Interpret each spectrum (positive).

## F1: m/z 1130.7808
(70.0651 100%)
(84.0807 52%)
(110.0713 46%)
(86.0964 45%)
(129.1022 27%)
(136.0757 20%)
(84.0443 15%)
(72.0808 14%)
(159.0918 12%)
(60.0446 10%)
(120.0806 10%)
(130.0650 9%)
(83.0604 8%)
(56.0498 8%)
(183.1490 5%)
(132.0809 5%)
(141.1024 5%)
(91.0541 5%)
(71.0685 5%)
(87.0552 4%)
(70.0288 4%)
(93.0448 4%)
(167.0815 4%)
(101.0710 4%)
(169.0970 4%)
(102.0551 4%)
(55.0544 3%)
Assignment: By mass alone: 159.0918 C10H11N2+, 141.1024 C7H13N2O+, 136.0757 C8H10NO+, 132.0809 C9H10N+, 130.0650 C9H8N+, 129.1022 C6H13N2O+, 120.0806 C8H10N+, 110.0713 C5H8N3+, 86.0964 C5H12N+, 84.0807 C5H10N+, 84.0443 C4H6NO+, 83.0604 C4H7N2+, 72.0808 C4H10N+, 70.0651 C4H8N+, 60.0446 C2H6NO+, 56.0498 C3H6N+. Possible markers: 136.0757 (tyrosine immonium), 110.0713 (histidine immonium), 86.0964 (leucine or isoleucine immonium). Formula: undetermined. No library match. tR 289 s.

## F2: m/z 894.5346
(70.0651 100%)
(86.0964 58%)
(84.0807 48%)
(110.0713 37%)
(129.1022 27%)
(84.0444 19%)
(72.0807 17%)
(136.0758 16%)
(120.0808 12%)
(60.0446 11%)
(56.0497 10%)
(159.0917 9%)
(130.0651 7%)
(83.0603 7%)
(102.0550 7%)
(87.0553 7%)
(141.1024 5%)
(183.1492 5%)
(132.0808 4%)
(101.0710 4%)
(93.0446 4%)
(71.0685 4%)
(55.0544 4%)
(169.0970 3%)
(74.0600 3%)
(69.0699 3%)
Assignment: By mass alone: 159.0917 C10H11N2+, 136.0758 C8H10NO+, 130.0651 C9H8N+, 129.1022 C6H13N2O+, 120.0808 C8H10N+, 110.0713 C5H8N3+, 102.0550 C4H8NO2+, 87.0553 C3H7N2O+, 86.0964 C5H12N+, 84.0807 C5H10N+, 84.0444 C4H6NO+, 83.0603 C4H7N2+, 72.0807 C4H10N+, 70.0651 C4H8N+, 60.0446 C2H6NO+, 56.0497 C3H6N+. Possible markers: 136.0758 (tyrosine immonium), 110.0713 (histidine immonium), 86.0964 (leucine or isoleucine immonium). Formula: undetermined. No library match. tR 288 s.

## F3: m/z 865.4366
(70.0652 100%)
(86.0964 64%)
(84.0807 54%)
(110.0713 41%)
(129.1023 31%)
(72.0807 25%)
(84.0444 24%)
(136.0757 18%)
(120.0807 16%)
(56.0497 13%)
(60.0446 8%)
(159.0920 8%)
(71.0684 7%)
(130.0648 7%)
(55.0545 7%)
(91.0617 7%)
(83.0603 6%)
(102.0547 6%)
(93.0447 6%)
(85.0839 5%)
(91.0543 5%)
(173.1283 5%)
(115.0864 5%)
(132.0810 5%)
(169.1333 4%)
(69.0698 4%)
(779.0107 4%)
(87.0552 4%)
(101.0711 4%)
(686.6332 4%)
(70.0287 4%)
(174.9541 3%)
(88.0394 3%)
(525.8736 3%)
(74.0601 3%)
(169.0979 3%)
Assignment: By mass alone: 173.1283 C8H17N2O2+, 159.0920 C10H11N2+, 136.0757 C8H10NO+, 130.0648 C9H8N+, 129.1023 C6H13N2O+, 120.0807 C8H10N+, 110.0713 C5H8N3+, 102.0547 C4H8NO2+, 93.0447 C5H5N2+, 91.0543 C7H7+, 86.0964 C5H12N+, 84.0807 C5H10N+, 84.0444 C4H6NO+, 83.0603 C4H7N2+, 72.0807 C4H10N+, 70.0652 C4H8N+, 60.0446 C2H6NO+, 56.0497 C3H6N+, 55.0545 C4H7+. Possible markers: 136.0757 (tyrosine immonium), 120.0807 (phenylalanine immonium), 110.0713 (histidine immonium). Formula: undetermined. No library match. tR 291 s.

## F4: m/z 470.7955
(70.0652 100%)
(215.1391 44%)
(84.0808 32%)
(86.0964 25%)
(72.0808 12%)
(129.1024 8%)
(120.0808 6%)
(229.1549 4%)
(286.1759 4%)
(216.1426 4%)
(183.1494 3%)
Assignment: By mass alone: 129.1024 C6H13N2O+, 120.0808 C8H10N+, 86.0964 C5H12N+, 84.0808 C5H10N+, 72.0808 C4H10N+, 70.0652 C4H8N+. Possible markers: 86.0964 (leucine or isoleucine immonium), 84.0808 (lysine or pipecolate immonium), 70.0652 (proline immonium). Formula: undetermined. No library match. tR 246 s.

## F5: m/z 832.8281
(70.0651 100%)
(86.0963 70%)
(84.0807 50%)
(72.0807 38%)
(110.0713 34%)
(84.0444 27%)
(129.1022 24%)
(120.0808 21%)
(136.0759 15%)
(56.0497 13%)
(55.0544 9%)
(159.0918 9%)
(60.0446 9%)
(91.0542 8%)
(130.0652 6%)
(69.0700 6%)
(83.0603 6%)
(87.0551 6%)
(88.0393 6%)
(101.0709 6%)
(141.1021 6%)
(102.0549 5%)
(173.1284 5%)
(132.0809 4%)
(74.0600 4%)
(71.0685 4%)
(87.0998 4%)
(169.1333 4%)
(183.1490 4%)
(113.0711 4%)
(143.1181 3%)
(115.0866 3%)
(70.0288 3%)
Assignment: By mass alone: 159.0918 C10H11N2+, 141.1021 C7H13N2O+, 136.0759 C8H10NO+, 130.0652 C9H8N+, 129.1022 C6H13N2O+, 120.0808 C8H10N+, 110.0713 C5H8N3+, 102.0549 C4H8NO2+, 101.0709 C4H9N2O+, 91.0542 C7H7+, 88.0393 C3H6NO2+, 87.0551 C3H7N2O+, 86.0963 C5H12N+, 84.0807 C5H10N+, 84.0444 C4H6NO+, 83.0603 C4H7N2+, 72.0807 C4H10N+, 70.0651 C4H8N+, 69.0700 C5H9+, 60.0446 C2H6NO+, 56.0497 C3H6N+, 55.0544 C4H7+. Possible markers: 136.0759 (tyrosine immonium), 120.0808 (phenylalanine immonium), 110.0713 (histidine immonium). Formula: undetermined. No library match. tR 293 s.

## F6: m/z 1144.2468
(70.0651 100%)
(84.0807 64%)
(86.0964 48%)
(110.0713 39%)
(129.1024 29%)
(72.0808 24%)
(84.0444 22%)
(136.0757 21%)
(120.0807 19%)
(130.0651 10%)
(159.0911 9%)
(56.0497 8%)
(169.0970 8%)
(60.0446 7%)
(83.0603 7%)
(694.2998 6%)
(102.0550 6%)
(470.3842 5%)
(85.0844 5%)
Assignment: By mass alone: 169.0970 C8H13N2O2+, 159.0911 C10H11N2+, 136.0757 C8H10NO+, 130.0651 C9H8N+, 129.1024 C6H13N2O+, 120.0807 C8H10N+, 110.0713 C5H8N3+, 102.0550 C4H8NO2+, 86.0964 C5H12N+, 84.0807 C5H10N+, 84.0444 C4H6NO+, 83.0603 C4H7N2+, 72.0808 C4H10N+, 70.0651 C4H8N+, 60.0446 C2H6NO+, 56.0497 C3H6N+. Possible markers: 136.0757 (tyrosine immonium), 120.0807 (phenylalanine immonium), 110.0713 (histidine immonium). Formula: undetermined. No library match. tR 291 s.

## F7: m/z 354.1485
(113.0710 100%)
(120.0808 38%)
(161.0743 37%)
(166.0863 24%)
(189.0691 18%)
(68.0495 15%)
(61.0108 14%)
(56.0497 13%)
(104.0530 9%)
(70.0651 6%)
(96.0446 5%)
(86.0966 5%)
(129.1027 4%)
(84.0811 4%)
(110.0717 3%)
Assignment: [M+H]+ of C16H23N3O4S; probably Gly-Met-Phe, CSCCC(NC(=O)CN)C(=O)NC(Cc1ccccc1)C(=O)O or a near isomer. Likely class: Carboxylic acids and derivatives. Estimated probability 0.71. tR 238 s.
Peak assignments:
- 56.0497 C3H6N+
- 61.0108 C2H5S+
- 68.0495 C4H6N+
- 70.0651 C4H8N+
- 86.0966 C5H12N+
- 96.0446 C5H6NO+
- 104.0530 C4H10NS+
- 113.0710 C5H9N2O+
- 120.0808 C8H10N+
- 129.1027 C6H13N2O+
- 161.0743 C6H13N2OS+ (loss of C10H11NO3)
- 166.0863 C9H12NO2+ (loss of C7H12N2O2S)
Possible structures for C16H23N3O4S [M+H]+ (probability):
- Gly-Met-Phe, CSCCC(NC(=O)CN)C(=O)NC(Cc1ccccc1)C(=O)O, p=0.71
- none of these, p=0.29

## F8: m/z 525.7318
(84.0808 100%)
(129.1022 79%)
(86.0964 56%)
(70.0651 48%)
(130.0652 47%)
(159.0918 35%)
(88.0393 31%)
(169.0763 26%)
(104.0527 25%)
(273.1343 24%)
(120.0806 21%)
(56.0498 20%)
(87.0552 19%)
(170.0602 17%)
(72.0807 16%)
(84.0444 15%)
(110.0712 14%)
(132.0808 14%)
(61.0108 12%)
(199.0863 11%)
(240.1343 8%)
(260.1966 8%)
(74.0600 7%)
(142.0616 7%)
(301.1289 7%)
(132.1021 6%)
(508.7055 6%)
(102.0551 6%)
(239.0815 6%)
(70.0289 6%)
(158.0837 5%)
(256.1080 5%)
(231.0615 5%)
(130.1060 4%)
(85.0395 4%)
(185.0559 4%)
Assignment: By mass alone: 159.0918 C10H11N2+, 132.1021 C6H14NO2+, 132.0808 C9H10N+, 130.0652 C9H8N+, 129.1022 C6H13N2O+, 120.0806 C8H10N+, 110.0712 C5H8N3+, 102.0551 C4H8NO2+, 88.0393 C3H6NO2+, 87.0552 C3H7N2O+, 86.0964 C5H12N+, 84.0808 C5H10N+, 84.0444 C4H6NO+, 74.0600 C3H8NO+, 72.0807 C4H10N+, 70.0651 C4H8N+, 70.0289 C3H4NO+, 56.0498 C3H6N+. Possible markers: 159.0918 (tryptophan immonium), 130.0652 (indole methylene), 120.0806 (phenylalanine immonium). Formula: undetermined. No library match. tR 242 s.

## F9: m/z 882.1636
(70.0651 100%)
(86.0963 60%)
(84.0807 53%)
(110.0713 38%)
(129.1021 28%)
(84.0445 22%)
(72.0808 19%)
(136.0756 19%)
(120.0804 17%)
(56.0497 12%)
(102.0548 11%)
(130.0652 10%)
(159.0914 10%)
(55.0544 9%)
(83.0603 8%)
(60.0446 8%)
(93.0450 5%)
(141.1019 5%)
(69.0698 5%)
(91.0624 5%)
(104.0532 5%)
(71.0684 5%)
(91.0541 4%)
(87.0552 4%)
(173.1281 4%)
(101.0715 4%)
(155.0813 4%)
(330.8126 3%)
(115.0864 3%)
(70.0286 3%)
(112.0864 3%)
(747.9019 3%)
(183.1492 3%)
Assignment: By mass alone: 159.0914 C10H11N2+, 141.1019 C7H13N2O+, 136.0756 C8H10NO+, 130.0652 C9H8N+, 129.1021 C6H13N2O+, 120.0804 C8H10N+, 110.0713 C5H8N3+, 102.0548 C4H8NO2+, 93.0450 C5H5N2+, 86.0963 C5H12N+, 84.0807 C5H10N+, 84.0445 C4H6NO+, 83.0603 C4H7N2+, 72.0808 C4H10N+, 70.0651 C4H8N+, 69.0698 C5H9+, 60.0446 C2H6NO+, 56.0497 C3H6N+, 55.0544 C4H7+. Possible markers: 136.0756 (tyrosine immonium), 120.0804 (phenylalanine immonium), 110.0713 (histidine immonium). Formula: undetermined. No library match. tR 288 s.

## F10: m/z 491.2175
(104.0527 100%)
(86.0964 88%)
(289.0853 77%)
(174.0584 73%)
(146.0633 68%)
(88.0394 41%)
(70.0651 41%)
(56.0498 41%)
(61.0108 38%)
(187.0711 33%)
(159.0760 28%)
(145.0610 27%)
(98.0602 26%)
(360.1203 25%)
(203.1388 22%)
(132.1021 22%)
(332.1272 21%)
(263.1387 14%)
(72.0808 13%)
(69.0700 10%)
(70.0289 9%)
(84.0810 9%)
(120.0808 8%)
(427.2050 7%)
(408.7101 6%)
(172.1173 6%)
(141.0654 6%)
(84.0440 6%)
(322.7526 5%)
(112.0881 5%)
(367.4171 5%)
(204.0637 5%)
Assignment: By mass alone: 159.0760 C6H11N2O3+, 145.0610 C5H9N2O3+, 141.0654 C6H9N2O2+, 132.1021 C6H14NO2+, 120.0808 C8H10N+, 98.0602 C5H8NO+, 88.0394 C3H6NO2+, 86.0964 C5H12N+, 84.0810 C5H10N+, 84.0440 C4H6NO+, 72.0808 C4H10N+, 70.0651 C4H8N+, 70.0289 C3H4NO+, 69.0700 C5H9+, 56.0498 C3H6N+. Possible markers: 86.0964 (leucine or isoleucine immonium), 70.0651 (proline immonium). Candidate ion formulas, none certain: C20H35N4O8S+ (score 0.17, explains 96%). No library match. tR 270 s.

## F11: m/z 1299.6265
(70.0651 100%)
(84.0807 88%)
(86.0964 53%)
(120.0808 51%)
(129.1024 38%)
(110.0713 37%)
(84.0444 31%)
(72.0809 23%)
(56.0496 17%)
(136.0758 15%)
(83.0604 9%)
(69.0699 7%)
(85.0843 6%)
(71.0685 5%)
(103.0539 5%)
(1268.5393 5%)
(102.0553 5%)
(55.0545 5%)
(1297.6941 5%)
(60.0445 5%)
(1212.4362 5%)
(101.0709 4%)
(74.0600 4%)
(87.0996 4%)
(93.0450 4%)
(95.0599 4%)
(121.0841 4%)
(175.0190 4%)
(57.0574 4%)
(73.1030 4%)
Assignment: By mass alone: 136.0758 C8H10NO+, 129.1024 C6H13N2O+, 120.0808 C8H10N+, 110.0713 C5H8N3+, 103.0539 C8H7+, 102.0553 C4H8NO2+, 86.0964 C5H12N+, 84.0807 C5H10N+, 84.0444 C4H6NO+, 83.0604 C4H7N2+, 72.0809 C4H10N+, 70.0651 C4H8N+, 69.0699 C5H9+, 56.0496 C3H6N+. Possible markers: 136.0758 (tyrosine immonium), 120.0808 (phenylalanine immonium), 110.0713 (histidine immonium). Formula: undetermined. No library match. tR 295 s.

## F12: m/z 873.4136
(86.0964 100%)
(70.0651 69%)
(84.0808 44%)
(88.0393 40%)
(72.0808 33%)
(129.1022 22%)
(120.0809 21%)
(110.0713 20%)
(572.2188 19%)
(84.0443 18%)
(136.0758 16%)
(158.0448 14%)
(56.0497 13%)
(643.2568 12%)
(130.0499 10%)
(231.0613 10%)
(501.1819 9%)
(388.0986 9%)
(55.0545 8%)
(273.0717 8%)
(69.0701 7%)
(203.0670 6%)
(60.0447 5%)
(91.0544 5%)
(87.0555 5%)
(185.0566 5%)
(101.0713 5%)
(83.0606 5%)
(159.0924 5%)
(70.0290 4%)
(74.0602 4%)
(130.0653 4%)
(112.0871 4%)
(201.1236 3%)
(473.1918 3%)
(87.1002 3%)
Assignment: By mass alone: 158.0448 C6H8NO4+, 136.0758 C8H10NO+, 130.0499 C5H8NO3+, 129.1022 C6H13N2O+, 120.0809 C8H10N+, 110.0713 C5H8N3+, 88.0393 C3H6NO2+, 86.0964 C5H12N+, 84.0808 C5H10N+, 84.0443 C4H6NO+, 72.0808 C4H10N+, 70.0651 C4H8N+, 69.0701 C5H9+, 60.0447 C2H6NO+, 56.0497 C3H6N+, 55.0545 C4H7+. Possible markers: 136.0758 (tyrosine immonium), 120.0809 (phenylalanine immonium), 110.0713 (histidine immonium). Formula: undetermined. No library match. tR 293 s.

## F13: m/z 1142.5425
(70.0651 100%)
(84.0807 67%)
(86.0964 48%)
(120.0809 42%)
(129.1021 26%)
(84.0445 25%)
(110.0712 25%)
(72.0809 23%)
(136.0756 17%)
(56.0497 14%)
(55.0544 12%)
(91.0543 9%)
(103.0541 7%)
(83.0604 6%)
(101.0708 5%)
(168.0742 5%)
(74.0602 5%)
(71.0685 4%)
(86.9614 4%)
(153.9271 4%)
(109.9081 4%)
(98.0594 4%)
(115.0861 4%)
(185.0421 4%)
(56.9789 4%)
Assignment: By mass alone: 136.0756 C8H10NO+, 129.1021 C6H13N2O+, 120.0809 C8H10N+, 110.0712 C5H8N3+, 103.0541 C8H7+, 91.0543 C7H7+, 86.0964 C5H12N+, 84.0807 C5H10N+, 84.0445 C4H6NO+, 83.0604 C4H7N2+, 72.0809 C4H10N+, 70.0651 C4H8N+, 56.0497 C3H6N+, 55.0544 C4H7+. Possible markers: 136.0756 (tyrosine immonium), 120.0809 (phenylalanine immonium), 110.0712 (histidine immonium). Formula: undetermined. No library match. tR 292 s.

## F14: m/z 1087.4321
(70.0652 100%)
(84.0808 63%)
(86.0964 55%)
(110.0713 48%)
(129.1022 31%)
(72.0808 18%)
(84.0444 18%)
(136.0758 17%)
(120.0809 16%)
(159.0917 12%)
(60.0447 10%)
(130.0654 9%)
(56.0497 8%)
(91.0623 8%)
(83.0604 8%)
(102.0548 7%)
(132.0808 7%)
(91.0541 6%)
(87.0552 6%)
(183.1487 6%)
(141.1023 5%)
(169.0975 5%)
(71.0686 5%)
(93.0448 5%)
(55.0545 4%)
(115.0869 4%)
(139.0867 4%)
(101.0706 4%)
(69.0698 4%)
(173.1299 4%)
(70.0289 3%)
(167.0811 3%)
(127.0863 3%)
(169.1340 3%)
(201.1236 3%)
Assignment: By mass alone: 169.0975 C8H13N2O2+, 159.0917 C10H11N2+, 141.1023 C7H13N2O+, 136.0758 C8H10NO+, 132.0808 C9H10N+, 130.0654 C9H8N+, 129.1022 C6H13N2O+, 120.0809 C8H10N+, 110.0713 C5H8N3+, 102.0548 C4H8NO2+, 91.0541 C7H7+, 87.0552 C3H7N2O+, 86.0964 C5H12N+, 84.0808 C5H10N+, 84.0444 C4H6NO+, 83.0604 C4H7N2+, 72.0808 C4H10N+, 70.0652 C4H8N+, 60.0447 C2H6NO+, 56.0497 C3H6N+. Possible markers: 136.0758 (tyrosine immonium), 120.0809 (phenylalanine immonium), 110.0713 (histidine immonium). Formula: undetermined. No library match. tR 293 s.

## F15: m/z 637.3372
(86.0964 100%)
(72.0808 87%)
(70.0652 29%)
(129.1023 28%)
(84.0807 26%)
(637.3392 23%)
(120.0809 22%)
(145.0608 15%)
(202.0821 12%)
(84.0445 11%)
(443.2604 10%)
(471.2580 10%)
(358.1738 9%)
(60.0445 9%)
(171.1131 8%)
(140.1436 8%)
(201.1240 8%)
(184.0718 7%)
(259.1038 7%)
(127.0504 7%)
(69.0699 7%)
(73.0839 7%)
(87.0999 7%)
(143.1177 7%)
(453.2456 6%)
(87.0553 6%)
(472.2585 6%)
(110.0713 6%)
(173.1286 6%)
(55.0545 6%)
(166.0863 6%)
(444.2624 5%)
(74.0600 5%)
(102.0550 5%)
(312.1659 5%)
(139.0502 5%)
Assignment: By mass alone: 173.1286 C8H17N2O2+, 171.1131 C8H15N2O2+, 145.0608 C5H9N2O3+, 143.1177 C7H15N2O+, 140.1436 C9H18N+, 129.1023 C6H13N2O+, 127.0504 C5H7N2O2+, 120.0809 C8H10N+, 110.0713 C5H8N3+, 102.0550 C4H8NO2+, 87.0553 C3H7N2O+, 86.0964 C5H12N+, 84.0807 C5H10N+, 84.0445 C4H6NO+, 74.0600 C3H8NO+, 72.0808 C4H10N+, 70.0652 C4H8N+, 69.0699 C5H9+, 60.0445 C2H6NO+, 55.0545 C4H7+. Possible markers: 120.0809 (phenylalanine immonium), 84.0807 (lysine or pipecolate immonium), 70.0652 (proline immonium). Formula: undetermined. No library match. tR 247 s.

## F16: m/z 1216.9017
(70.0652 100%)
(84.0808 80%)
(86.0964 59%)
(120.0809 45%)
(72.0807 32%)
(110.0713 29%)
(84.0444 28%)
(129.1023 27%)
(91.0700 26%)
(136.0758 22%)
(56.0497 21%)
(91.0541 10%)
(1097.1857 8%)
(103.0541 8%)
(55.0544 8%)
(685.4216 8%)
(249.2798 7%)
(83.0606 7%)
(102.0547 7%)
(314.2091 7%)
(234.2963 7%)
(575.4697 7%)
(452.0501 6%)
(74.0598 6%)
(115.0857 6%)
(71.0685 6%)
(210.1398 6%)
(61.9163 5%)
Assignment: By mass alone: 136.0758 C8H10NO+, 129.1023 C6H13N2O+, 120.0809 C8H10N+, 110.0713 C5H8N3+, 103.0541 C8H7+, 102.0547 C4H8NO2+, 91.0541 C7H7+, 86.0964 C5H12N+, 84.0808 C5H10N+, 84.0444 C4H6NO+, 83.0606 C4H7N2+, 74.0598 C3H8NO+, 72.0807 C4H10N+, 70.0652 C4H8N+, 56.0497 C3H6N+, 55.0544 C4H7+. Possible markers: 136.0758 (tyrosine immonium), 120.0809 (phenylalanine immonium), 110.0713 (histidine immonium). Formula: undetermined. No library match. tR 293 s.

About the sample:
Sample origin: Mus musculus
Mass spectrometer: Q Exactive
Extract: 70% methanol
Material: cecum
Study: BAAT knockout mouse metabolome
